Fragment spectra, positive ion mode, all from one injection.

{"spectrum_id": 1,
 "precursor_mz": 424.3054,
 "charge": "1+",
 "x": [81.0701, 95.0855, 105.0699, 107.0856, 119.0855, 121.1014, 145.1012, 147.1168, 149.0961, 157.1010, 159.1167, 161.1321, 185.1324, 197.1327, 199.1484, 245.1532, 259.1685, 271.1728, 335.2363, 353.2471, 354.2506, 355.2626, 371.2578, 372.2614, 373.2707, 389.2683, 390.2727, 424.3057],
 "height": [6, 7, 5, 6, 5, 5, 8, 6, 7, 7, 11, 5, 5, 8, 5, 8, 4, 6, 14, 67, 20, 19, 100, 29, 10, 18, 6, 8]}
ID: [M+NH4]+ of C24H38O5; probably 3-Dehydrocholic acid, CC(CCC(=O)O)C1CCC2C3C(O)CC4CC(=O)CCC4(C)C3CC(O)C12C or a near isomer. Likely class: Steroids and steroid derivatives. Confidence 0.85. tR 4.2 min.
Candidates for C24H38O5 [M+NH4]+, with the chance of each: 3-Dehydrocholic acid, CC(CCC(=O)O)C1CCC2C3C(O)CC4CC(=O)CCC4(C)C3CC(O)C12C 38%; something else 62%
Fragment ions: m/z 424.3057 C24H42NO5+ precursor; m/z 389.2683 C24H37O4+; m/z 371.2578 C24H35O3+; m/z 353.2471 C24H33O2+; m/z 335.2363 C24H31O+; m/z 199.1484 C15H19+; m/z 197.1327 C15H17+; m/z 185.1324 C14H17+; m/z 161.1321 C12H17+; m/z 159.1167 C12H15+; m/z 157.1010 C12H13+; m/z 149.0961 C10H13O+; m/z 147.1168 C11H15+; m/z 145.1012 C11H13+; m/z 121.1014 C9H13+; m/z 119.0855 C9H11+; m/z 107.0856 C8H11+; m/z 105.0699 C8H9+; m/z 95.0855 C7H11+; m/z 81.0701 C6H9+

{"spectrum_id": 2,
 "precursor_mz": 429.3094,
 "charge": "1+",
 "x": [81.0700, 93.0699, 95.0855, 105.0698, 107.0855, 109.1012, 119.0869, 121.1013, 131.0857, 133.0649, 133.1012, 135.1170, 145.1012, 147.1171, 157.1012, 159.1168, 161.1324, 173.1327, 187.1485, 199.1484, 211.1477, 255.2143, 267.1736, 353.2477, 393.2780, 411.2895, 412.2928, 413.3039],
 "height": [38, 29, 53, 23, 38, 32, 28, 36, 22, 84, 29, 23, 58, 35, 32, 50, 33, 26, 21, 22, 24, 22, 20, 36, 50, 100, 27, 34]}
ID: Ion formula probably C21H41N4O5+. The call may need more than this one scan. Confidence 0.55. tR 4.3 min.
Fragment ions: m/z 267.1736 C19H23O+; m/z 211.1477 C16H19+; m/z 199.1484 C15H19+; m/z 187.1485 C14H19+; m/z 173.1327 C13H17+; m/z 161.1324 C12H17+; m/z 159.1168 C12H15+; m/z 157.1012 C12H13+; m/z 147.1171 C11H15+; m/z 145.1012 C11H13+; m/z 135.1170 C10H15+; m/z 133.1012 C10H13+; m/z 133.0649 C9H9O+; m/z 131.0857 C10H11+; m/z 121.1013 C9H13+; m/z 109.1012 C8H13+; m/z 107.0855 C8H11+; m/z 105.0698 C8H9+; m/z 95.0855 C7H11+; m/z 93.0699 C7H9+; m/z 81.0700 C6H9+

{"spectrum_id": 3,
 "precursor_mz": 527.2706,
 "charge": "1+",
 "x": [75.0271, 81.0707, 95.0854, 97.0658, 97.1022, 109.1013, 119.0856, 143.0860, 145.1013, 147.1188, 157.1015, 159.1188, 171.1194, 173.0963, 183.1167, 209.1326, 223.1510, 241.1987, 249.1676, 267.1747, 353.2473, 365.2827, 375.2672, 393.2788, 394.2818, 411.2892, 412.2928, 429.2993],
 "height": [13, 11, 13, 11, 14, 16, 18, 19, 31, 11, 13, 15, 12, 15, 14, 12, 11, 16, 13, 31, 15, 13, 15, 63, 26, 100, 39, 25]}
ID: Likely formula C27H42O8S ([M+H]+, ion C27H43O8S+). Confidence 0.76. tR 4.3 min.
Fragment ions: m/z 429.2993 C27H41O4+; m/z 365.2827 C26H37O+; m/z 353.2473 C24H33O2+; m/z 267.1747 C19H23O+; m/z 249.1676 C16H25S+; m/z 241.1987 C15H29S+; m/z 223.1510 C14H23S+; m/z 209.1326 C16H17+; m/z 183.1167 C14H15+; m/z 173.0963 C12H13O+; m/z 171.1194 C10H19S+; m/z 157.1015 C12H13+; m/z 145.1013 C11H13+; m/z 143.0860 C11H11+; m/z 119.0856 C9H11+; m/z 109.1013 C8H13+; m/z 97.1022 C7H13+; m/z 97.0658 C6H9O+; m/z 95.0854 C7H11+; m/z 81.0707 C6H9+; m/z 75.0271 C3H7S+

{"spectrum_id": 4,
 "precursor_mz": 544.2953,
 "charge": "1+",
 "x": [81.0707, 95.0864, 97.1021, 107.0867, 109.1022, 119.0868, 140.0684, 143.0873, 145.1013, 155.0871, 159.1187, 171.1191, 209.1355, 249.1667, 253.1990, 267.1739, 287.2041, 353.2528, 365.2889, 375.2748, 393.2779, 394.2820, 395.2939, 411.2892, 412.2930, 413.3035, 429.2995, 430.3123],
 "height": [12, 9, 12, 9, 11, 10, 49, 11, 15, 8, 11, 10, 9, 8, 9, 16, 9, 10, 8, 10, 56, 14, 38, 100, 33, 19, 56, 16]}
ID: Ion formula probably C27H46NO8S+. This ion alone may not settle the call. tR 4.3 min.

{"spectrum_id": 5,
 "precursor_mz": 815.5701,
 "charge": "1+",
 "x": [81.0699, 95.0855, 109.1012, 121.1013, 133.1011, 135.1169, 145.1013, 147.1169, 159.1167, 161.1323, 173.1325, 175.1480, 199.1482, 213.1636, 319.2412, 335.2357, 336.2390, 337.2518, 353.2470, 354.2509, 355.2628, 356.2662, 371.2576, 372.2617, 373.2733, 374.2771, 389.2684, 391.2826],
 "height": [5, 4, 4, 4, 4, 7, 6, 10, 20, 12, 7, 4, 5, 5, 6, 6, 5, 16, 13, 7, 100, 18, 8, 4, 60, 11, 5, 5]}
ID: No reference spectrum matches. Formula: undetermined. By mass alone: 173.1325 C13H17+, 161.1323 C12H17+, 159.1167 C12H15+, 147.1169 C11H15+, 145.1013 C11H13+, 135.1169 C10H15+. tR 4.3 min.

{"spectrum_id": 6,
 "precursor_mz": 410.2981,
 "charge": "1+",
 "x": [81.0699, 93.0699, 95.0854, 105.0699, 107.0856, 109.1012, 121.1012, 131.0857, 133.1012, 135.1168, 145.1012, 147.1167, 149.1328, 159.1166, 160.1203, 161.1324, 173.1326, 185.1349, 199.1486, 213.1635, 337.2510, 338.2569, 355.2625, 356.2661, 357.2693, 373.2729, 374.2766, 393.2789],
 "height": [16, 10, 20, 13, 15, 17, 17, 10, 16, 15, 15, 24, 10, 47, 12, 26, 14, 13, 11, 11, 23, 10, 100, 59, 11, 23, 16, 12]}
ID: [M+H]+ of C24H40O5; probably Muricholic acid, CC(CCC(=O)O)C1CCC2C3C(O)C(O)C4CC(O)CCC4(C)C3CCC12C or a near isomer. What was isolated is the M+1 isotope of that ion. Confidence 0.85. tR 4.3 min.

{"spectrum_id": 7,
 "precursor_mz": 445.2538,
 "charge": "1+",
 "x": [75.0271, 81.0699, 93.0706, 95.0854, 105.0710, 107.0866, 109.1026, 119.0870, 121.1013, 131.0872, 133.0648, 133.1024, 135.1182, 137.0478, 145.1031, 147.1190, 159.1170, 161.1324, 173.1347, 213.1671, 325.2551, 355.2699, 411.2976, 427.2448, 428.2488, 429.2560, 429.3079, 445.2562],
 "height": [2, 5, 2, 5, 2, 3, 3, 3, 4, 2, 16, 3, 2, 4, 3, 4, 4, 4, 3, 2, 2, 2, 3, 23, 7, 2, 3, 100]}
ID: Likely formula C24H38O6 ([M+Na]+, ion C24H38NaO6+). This ion alone may not settle the call. Confidence 0.87. tR 4.3 min.
Fragment ions: m/z 445.2562 C24H38NaO6+ precursor; m/z 427.2448 C24H36NaO5+; m/z 161.1324 C12H17+; m/z 159.1170 C12H15+; m/z 133.0648 C9H9O+; m/z 121.1013 C9H13+; m/z 107.0866 C8H11+; m/z 95.0854 C7H11+; m/z 93.0706 C7H9+; m/z 81.0699 C6H9+

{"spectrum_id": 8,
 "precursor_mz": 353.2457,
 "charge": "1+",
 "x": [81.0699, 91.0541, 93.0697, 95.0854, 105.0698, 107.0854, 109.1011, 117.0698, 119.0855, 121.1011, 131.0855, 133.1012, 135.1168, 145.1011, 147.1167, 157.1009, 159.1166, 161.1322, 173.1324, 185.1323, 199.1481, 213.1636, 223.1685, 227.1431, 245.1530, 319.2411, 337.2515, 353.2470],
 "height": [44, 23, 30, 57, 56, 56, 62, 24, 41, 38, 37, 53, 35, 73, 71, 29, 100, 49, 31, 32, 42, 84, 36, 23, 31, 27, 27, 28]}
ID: Ion formula probably C24H33O2+. This scan alone may not settle the call. Confidence 0.75. tR 4.3 min.
Fragment ions: m/z 353.2470 C24H33O2+ precursor; m/z 245.1530 C16H21O2+; m/z 227.1431 C16H19O+; m/z 223.1685 C14H23O2+; m/z 213.1636 C16H21+; m/z 199.1481 C15H19+; m/z 185.1323 C14H17+; m/z 173.1324 C13H17+; m/z 161.1322 C12H17+; m/z 159.1166 C12H15+; m/z 157.1009 C12H13+; m/z 147.1167 C11H15+; m/z 145.1011 C11H13+; m/z 135.1168 C10H15+; m/z 133.1012 C10H13+; m/z 131.0855 C10H11+; m/z 121.1011 C9H13+; m/z 119.0855 C9H11+; m/z 117.0698 C9H9+; m/z 109.1011 C8H13+; m/z 107.0854 C8H11+; m/z 105.0698 C8H9+; m/z 95.0854 C7H11+; m/z 93.0697 C7H9+; m/z 91.0541 C7H7+; m/z 81.0699 C6H9+

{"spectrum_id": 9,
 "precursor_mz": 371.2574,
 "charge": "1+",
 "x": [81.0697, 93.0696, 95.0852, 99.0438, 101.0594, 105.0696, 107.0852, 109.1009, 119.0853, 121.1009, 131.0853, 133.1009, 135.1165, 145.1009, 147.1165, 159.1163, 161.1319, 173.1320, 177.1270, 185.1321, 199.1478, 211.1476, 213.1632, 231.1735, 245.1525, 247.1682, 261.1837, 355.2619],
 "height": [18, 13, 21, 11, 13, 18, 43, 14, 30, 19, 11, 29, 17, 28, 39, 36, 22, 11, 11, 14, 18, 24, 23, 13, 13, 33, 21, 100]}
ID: Composition C24H35O3+; not identified further. Confidence 1.00. tR 4.4 min.
Fragment ions: m/z 261.1837 C17H25O2+; m/z 247.1682 C16H23O2+; m/z 245.1525 C16H21O2+; m/z 231.1735 C16H23O+; m/z 213.1632 C16H21+; m/z 211.1476 C16H19+; m/z 199.1478 C15H19+; m/z 185.1321 C14H17+; m/z 177.1270 C12H17O+; m/z 173.1320 C13H17+; m/z 161.1319 C12H17+; m/z 159.1163 C12H15+; m/z 147.1165 C11H15+; m/z 145.1009 C11H13+; m/z 135.1165 C10H15+; m/z 133.1009 C10H13+; m/z 131.0853 C10H11+; m/z 121.1009 C9H13+; m/z 119.0853 C9H11+; m/z 109.1009 C8H13+; m/z 107.0852 C8H11+; m/z 105.0696 C8H9+; m/z 101.0594 C5H9O2+; m/z 99.0438 C5H7O2+; m/z 95.0852 C7H11+; m/z 93.0696 C7H9+; m/z 81.0697 C6H9+

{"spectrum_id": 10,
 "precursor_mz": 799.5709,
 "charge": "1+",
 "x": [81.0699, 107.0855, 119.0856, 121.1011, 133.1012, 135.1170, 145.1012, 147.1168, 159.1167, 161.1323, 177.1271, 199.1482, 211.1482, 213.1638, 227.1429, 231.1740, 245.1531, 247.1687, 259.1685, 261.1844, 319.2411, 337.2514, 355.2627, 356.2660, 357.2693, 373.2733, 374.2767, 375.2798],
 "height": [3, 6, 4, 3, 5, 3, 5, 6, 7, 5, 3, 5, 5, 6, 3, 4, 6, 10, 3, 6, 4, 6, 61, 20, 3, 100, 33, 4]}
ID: Ion formula probably C48H79O9+. This ion alone may not settle the call. Confidence 0.76. tR 4.4 min.
Fragment ions: m/z 373.2733 C24H37O3+; m/z 355.2627 C24H35O2+; m/z 337.2514 C24H33O+; m/z 261.1844 C17H25O2+; m/z 247.1687 C16H23O2+; m/z 245.1531 C16H21O2+; m/z 231.1740 C16H23O+; m/z 213.1638 C16H21+; m/z 211.1482 C16H19+; m/z 199.1482 C15H19+; m/z 161.1323 C12H17+; m/z 159.1167 C12H15+; m/z 147.1168 C11H15+; m/z 145.1012 C11H13+; m/z 133.1012 C10H13+; m/z 107.0855 C8H11+

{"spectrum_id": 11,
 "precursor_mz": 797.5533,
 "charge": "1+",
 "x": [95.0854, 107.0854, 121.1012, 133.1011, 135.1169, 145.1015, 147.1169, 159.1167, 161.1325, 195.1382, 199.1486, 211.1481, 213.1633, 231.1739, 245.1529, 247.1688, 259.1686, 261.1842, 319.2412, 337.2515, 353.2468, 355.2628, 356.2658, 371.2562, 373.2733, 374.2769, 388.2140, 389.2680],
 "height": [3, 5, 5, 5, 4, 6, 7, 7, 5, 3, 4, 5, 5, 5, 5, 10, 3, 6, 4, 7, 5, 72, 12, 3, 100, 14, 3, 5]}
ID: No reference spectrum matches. Formula: undetermined. By mass alone: 161.1325 C12H17+, 159.1167 C12H15+, 147.1169 C11H15+, 145.1015 C11H13+, 133.1011 C10H13+. tR 4.4 min.

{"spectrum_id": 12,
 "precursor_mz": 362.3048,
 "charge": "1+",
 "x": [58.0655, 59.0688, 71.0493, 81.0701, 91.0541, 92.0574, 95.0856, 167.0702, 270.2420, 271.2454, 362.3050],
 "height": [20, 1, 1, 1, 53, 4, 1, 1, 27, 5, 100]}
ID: [M]+ of C23H40NO2; probably C[N+](C)(CCCCCCCCCCCCCC(=O)O)Cc1ccccc1 or a near isomer. Confidence 0.77. tR 4.4 min.
Candidates for C23H40NO2 [M]+, with the chance of each: C[N+](C)(CCCCCCCCCCCCCC(=O)O)Cc1ccccc1 77%; something else 23%
Fragment ions: m/z 362.3050 C23H40NO2+ precursor; m/z 270.2420 C16H32NO2+; m/z 91.0541 C7H7+; m/z 58.0655 C3H8N+

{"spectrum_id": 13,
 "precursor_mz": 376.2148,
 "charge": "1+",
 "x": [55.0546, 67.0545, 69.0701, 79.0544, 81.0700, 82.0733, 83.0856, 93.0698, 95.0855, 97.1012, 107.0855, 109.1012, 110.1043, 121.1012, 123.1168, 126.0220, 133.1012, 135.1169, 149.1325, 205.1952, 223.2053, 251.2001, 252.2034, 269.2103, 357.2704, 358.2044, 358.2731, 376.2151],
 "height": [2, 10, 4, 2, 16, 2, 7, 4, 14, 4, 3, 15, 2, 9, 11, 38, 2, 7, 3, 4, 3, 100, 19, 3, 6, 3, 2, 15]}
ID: A weak lead: FA 16:2;O amide of taurine, C18H33NO5S, [M+H]+. Confidence 0.63. tR 4.4 min.
Fragment ions: m/z 376.2151 C18H34NO5S+ precursor; m/z 251.2001 C16H27O2+; m/z 135.1169 C10H15+; m/z 126.0220 C2H8NO3S+; m/z 123.1168 C9H15+; m/z 121.1012 C9H13+; m/z 109.1012 C8H13+; m/z 95.0855 C7H11+; m/z 83.0856 C6H11+; m/z 81.0700 C6H9+; m/z 69.0701 C5H9+; m/z 67.0545 C5H7+

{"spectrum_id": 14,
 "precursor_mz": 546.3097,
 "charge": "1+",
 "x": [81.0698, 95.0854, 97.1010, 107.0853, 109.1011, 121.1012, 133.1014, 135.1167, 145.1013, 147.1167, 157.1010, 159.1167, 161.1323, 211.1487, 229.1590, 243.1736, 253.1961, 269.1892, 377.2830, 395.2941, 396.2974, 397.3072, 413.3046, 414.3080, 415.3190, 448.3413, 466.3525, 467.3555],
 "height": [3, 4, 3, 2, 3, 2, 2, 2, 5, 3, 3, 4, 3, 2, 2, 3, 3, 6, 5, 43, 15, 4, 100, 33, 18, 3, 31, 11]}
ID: Ion formula probably C27H48NO8S+. This scan alone may not settle the call. tR 4.4 min.

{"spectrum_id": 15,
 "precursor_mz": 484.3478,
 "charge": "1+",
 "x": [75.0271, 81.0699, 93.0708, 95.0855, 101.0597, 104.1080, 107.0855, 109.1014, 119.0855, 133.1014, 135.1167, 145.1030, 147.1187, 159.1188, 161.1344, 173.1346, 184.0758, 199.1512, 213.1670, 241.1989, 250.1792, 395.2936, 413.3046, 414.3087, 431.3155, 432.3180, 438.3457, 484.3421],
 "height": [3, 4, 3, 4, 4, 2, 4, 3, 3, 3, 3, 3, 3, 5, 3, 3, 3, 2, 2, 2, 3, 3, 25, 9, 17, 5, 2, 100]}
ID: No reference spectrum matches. Formula: undetermined. By mass alone: 135.1167 C10H15+, 133.1014 C10H13+, 119.0855 C9H11+, 109.1014 C8H13+, 107.0855 C8H11+, 104.1080 C5H14NO+, 95.0855 C7H11+, 93.0708 C7H9+, 81.0699 C6H9+. tR 4.4 min.

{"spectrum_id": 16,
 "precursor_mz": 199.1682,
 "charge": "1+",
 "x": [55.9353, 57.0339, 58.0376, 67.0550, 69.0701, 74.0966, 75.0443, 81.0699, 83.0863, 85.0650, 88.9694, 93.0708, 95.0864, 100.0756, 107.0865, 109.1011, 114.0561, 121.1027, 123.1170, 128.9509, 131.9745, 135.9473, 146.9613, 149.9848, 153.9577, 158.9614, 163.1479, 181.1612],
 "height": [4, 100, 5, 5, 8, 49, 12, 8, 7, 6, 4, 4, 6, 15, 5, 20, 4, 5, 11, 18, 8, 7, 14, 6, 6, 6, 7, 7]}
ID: Likely formula C12H22O2 ([M+H]+, ion C12H23O2+). Confidence 0.88. tR 4.4 min.
Fragment ions: m/z 163.1479 C12H19+; m/z 123.1170 C9H15+; m/z 109.1011 C8H13+; m/z 107.0865 C8H11+; m/z 95.0864 C7H11+; m/z 85.0650 C5H9O+; m/z 83.0863 C6H11+; m/z 81.0699 C6H9+; m/z 75.0443 C3H7O2+; m/z 69.0701 C5H9+; m/z 67.0550 C5H7+; m/z 57.0339 C3H5O+

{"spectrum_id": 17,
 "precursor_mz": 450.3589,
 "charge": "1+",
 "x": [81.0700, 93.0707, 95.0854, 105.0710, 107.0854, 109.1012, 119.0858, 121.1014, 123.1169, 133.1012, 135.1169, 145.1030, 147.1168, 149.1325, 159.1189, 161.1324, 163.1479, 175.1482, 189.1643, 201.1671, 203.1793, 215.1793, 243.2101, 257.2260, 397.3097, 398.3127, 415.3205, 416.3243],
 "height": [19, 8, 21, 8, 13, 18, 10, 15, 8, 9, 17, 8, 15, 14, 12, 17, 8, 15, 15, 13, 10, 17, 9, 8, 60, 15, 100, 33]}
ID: Likely formula C27H44O4 ([M+NH4]+, ion C27H48NO4+). Confidence 0.80. tR 4.5 min.
Fragment ions: m/z 415.3205 C27H43O3+; m/z 397.3097 C27H41O2+; m/z 257.2260 C19H29+; m/z 243.2101 C18H27+; m/z 215.1793 C16H23+; m/z 203.1793 C15H23+; m/z 189.1643 C14H21+; m/z 175.1482 C13H19+; m/z 163.1479 C12H19+; m/z 161.1324 C12H17+; m/z 149.1325 C11H17+; m/z 147.1168 C11H15+; m/z 135.1169 C10H15+; m/z 133.1012 C10H13+; m/z 123.1169 C9H15+; m/z 121.1014 C9H13+; m/z 119.0858 C9H11+; m/z 109.1012 C8H13+; m/z 107.0854 C8H11+; m/z 95.0854 C7H11+; m/z 93.0707 C7H9+; m/z 81.0700 C6H9+

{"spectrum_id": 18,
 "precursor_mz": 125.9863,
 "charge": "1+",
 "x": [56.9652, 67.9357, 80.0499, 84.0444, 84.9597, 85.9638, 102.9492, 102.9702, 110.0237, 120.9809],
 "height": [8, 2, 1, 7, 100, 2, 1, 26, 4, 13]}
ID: Reads as calcium adduct ion (CaC3H4NO2+). Confidence 0.65. tR 4.5 min.

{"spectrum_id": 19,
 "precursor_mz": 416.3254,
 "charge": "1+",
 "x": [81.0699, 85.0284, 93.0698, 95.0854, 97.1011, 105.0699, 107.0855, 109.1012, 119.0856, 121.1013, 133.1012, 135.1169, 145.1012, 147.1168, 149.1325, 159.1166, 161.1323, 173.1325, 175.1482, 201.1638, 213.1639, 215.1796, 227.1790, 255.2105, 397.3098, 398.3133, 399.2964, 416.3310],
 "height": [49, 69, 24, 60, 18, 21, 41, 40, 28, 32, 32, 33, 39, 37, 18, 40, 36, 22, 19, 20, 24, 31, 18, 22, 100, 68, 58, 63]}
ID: Likely formula C27H46O5 ([M+H-2H2O]+, ion C27H43O3+). Likely class: Steroids and steroid derivatives. What was isolated is the M+1 isotope of that ion. Confidence 0.77. tR 4.5 min.

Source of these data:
Sample origin: Mus musculus
Instrument: Q-Exactive
Preparation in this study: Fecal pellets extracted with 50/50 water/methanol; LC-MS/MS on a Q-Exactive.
Treatment: room air control
Medium: high-fat diet
Time: collection 8
Dose: 4 weeks
Material: feces
Extract: 50/50 water/methanol
Setting: On counter
Genotype: LDLR knockout
Latitude and longitude as deposited: 32.84 N, 117.26 W
Cage: 12
Project: Mouse Fecal Metabolites
